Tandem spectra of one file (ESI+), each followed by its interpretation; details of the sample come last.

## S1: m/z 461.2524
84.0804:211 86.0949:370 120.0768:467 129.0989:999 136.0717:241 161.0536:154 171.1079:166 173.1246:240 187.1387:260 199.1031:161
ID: By mass alone: 86.0949 C5H12N+, 84.0804 C5H10N+. Possible markers: 86.0949 (leucine or isoleucine immonium), 84.0804 (lysine or pipecolate immonium). Retention time: 215 s.

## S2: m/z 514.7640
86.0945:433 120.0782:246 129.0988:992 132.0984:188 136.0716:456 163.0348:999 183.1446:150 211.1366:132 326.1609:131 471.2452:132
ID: By mass alone: 86.0945 C5H12N+. Possible markers: 86.0945 (leucine or isoleucine immonium). Retention time: 215 s.

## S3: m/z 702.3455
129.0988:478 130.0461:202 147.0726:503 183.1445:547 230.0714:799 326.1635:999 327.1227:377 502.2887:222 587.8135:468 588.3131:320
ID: No annotation. Retention time: 216 s.

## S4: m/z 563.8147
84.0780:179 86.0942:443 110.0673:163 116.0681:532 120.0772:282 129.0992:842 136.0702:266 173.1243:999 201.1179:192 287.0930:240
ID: By mass alone: 116.0681 C5H10NO2+, 86.0942 C5H12N+. Possible markers: 86.0942 (leucine or isoleucine immonium). Retention time: 217 s.

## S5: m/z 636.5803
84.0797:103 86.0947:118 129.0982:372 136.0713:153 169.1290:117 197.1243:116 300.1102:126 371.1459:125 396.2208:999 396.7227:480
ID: By mass alone: 86.0947 C5H12N+, 84.0797 C5H10N+. Retention time: 218 s.

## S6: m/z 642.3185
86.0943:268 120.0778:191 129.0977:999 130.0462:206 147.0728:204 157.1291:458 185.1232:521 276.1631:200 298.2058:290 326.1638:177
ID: By mass alone: 86.0943 C5H12N+. Possible markers: 86.0943 (leucine or isoleucine immonium). Retention time: 218 s.

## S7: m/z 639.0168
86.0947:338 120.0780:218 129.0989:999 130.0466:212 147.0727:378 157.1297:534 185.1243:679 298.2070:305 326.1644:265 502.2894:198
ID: By mass alone: 86.0947 C5H12N+. Possible markers: 86.0947 (leucine or isoleucine immonium). Retention time: 219 s.

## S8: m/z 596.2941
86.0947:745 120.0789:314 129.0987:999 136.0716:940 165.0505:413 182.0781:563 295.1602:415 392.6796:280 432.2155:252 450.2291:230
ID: By mass alone: 86.0947 C5H12N+. Possible markers: 86.0947 (leucine or isoleucine immonium). Retention time: 219 s.

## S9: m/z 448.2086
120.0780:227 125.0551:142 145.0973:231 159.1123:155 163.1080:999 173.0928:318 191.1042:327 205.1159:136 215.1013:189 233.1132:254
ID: Ranked ion formulas (unconfirmed): C19H34N3O7S+, score 0.09. Retention time: 220 s.

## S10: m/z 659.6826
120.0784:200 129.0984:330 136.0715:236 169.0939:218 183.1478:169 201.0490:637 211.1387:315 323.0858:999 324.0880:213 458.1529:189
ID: No confident match or formula. Retention time: 220 s.

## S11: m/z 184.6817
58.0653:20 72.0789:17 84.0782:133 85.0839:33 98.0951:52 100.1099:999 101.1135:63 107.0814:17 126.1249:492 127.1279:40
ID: No annotation. Retention time: 220 s.

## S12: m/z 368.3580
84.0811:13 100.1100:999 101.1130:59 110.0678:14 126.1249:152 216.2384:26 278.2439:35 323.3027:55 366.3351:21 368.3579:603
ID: C22H46N3O+; most likely C22H45N3O as [M+H]+. No structure assigned. Confidence 0.75. Retention time: 221 s.
Chance of each structure for C22H45N3O [M+H]+: C=CCCCCCCCC(=O)N(CCCCN(C)C)CCCCN(C)C (in silico) (20%) | other (80%)
Peaks: 100.1100 C6H14N+ | 126.1249 C8H16N+ | 323.3027 C20H39N2O+ (C2H7N lost) | 368.3579 precursor

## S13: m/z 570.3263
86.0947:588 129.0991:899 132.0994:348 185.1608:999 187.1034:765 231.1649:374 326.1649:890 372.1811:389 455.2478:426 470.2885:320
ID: Tentative composition C29H48NO10+. This spectrum alone may not be enough to confirm it. Retention time: 224 s.

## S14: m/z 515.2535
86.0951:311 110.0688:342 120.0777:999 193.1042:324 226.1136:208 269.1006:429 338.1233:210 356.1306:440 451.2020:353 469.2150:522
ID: By mass alone: 86.0951 C5H12N+. Possible markers: 86.0951 (leucine or isoleucine immonium). Retention time: 224 s.

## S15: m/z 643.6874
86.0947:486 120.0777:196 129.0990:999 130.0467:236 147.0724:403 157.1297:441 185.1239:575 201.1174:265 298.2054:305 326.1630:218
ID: By mass alone: 86.0947 C5H12N+. Possible markers: 86.0947 (leucine or isoleucine immonium). Retention time: 226 s.

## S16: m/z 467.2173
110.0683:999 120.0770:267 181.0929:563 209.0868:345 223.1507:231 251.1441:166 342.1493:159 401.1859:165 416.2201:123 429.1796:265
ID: Not annotated. Retention time: 226 s.

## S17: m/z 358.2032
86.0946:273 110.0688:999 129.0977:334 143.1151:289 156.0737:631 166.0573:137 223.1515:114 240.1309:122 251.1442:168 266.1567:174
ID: By mass alone: 86.0946 C5H12N+. Possible markers: 86.0946 (leucine or isoleucine immonium). Retention time: 228 s.

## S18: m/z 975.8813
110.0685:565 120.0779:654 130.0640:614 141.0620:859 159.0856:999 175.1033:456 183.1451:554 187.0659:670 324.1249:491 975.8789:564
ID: No annotation. Retention time: 230 s.

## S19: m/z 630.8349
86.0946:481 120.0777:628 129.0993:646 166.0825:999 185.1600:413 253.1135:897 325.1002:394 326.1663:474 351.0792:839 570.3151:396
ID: By mass alone: 86.0946 C5H12N+. Possible markers: 86.0946 (leucine or isoleucine immonium). Retention time: 232 s.

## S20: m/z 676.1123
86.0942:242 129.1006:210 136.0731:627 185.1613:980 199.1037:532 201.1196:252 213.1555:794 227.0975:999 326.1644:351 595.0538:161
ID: By mass alone: 86.0942 C5H12N+. Possible markers: 86.0942 (leucine or isoleucine immonium). Retention time: 234 s.

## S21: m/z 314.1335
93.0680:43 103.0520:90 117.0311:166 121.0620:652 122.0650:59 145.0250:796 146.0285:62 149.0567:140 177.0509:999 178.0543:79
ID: Ion formula C18H20NO4+; adduct and structure open. This scan alone may not settle the call. Much of the strong signal is not assigned to this ion. Retention time: 236 s.

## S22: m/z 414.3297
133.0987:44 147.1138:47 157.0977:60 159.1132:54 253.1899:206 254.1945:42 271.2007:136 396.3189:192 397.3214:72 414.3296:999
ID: Ion formula C27H44NO2+; adduct and structure open. This scan alone may not settle the call. Retention time: 236 s.

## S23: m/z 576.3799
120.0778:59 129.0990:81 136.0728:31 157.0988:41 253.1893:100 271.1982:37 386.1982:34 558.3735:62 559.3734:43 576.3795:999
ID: Tentative composition C33H54NO7+. This scan alone may not settle the call. Retention time: 236 s.

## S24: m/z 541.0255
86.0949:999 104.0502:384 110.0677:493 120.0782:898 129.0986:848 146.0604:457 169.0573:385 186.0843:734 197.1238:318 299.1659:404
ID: By mass alone: 86.0949 C5H12N+. Possible markers: 86.0949 (leucine or isoleucine immonium). Retention time: 238 s.

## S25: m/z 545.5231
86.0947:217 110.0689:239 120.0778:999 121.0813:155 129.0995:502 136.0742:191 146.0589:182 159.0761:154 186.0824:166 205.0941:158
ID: By mass alone: 86.0947 C5H12N+. Possible markers: 86.0947 (leucine or isoleucine immonium). Retention time: 238 s.

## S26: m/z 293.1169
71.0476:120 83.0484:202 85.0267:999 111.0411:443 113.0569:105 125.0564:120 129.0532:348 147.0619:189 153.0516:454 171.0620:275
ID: Losses from the precursor: C6H10O4 to 147.0619. Retention time: 244 s.

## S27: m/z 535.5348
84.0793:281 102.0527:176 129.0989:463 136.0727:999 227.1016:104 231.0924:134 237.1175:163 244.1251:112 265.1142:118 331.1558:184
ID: By mass alone: 102.0527 C4H8NO2+, 84.0793 C5H10N+. Possible markers: 84.0793 (lysine or pipecolate immonium). Retention time: 247 s.

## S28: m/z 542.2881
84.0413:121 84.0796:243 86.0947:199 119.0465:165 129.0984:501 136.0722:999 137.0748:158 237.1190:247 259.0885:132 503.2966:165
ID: By mass alone: 86.0947 C5H12N+, 84.0796 C5H10N+. Possible markers: 86.0947 (leucine or isoleucine immonium), 84.0796 (lysine or pipecolate immonium). Retention time: 248 s.

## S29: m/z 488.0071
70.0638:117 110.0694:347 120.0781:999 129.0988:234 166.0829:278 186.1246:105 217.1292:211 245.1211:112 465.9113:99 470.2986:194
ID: By mass alone: 70.0638 C4H8N+. Retention time: 249 s.

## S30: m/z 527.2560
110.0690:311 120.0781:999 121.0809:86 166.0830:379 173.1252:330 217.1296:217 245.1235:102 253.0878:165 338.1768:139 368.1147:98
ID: Unassigned. Retention time: 250 s.

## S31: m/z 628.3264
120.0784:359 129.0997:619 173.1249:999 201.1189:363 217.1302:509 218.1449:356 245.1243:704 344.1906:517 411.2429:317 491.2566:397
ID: Unknown. Retention time: 250 s.

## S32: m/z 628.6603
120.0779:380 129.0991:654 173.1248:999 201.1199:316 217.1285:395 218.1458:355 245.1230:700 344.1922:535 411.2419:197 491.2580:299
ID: Unknown. Retention time: 252 s.

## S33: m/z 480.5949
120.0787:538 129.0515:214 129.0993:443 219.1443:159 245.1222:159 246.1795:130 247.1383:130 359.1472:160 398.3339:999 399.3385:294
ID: No annotation. Retention time: 252 s.

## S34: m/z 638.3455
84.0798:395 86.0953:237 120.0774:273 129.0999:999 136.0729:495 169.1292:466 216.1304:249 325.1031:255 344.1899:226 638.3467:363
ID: By mass alone: 86.0953 C5H12N+, 84.0798 C5H10N+. Possible markers: 86.0953 (leucine or isoleucine immonium), 84.0798 (lysine or pipecolate immonium). Retention time: 254 s.

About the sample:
Organism: Solanum tuberosum
Mass spectrometer: maXis
Preparation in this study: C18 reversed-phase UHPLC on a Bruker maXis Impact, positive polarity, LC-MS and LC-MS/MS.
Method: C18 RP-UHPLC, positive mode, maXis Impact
Title: Food potato 2018
Tags: Food, potato
